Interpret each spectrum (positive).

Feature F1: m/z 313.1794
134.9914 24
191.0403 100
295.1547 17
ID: Ion formula C20H25O3+; adduct and structure open. A better scan would help confirm this. Much of the strong signal is not assigned to this ion. Elutes at 13.8 min.

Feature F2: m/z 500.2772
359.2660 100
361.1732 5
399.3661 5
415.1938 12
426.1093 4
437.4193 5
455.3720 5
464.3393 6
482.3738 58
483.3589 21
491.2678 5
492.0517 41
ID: Ion formula C25H43NO7P+; adduct and structure open. A better scan would help confirm this. Elutes at 13.8 min.

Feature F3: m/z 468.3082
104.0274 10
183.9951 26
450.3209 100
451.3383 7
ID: Ion formula probably C22H47NO7P+. A better scan would help confirm this. Much of the strong signal is not assigned to this ion. Elutes at 13.9 min.

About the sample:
Organism or sample type: Homo sapiens
Acquired on: LTQ Orbitrap Velos
Study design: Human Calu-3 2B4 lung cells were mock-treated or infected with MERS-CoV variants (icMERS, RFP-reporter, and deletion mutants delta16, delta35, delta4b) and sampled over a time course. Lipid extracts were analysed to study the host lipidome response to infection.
Sample: time: 0 hours; material: Calu-3 2B4 cells; method: lipidomics, positive mode; treatment: MERS-CoV delta4b mutant infection
Title: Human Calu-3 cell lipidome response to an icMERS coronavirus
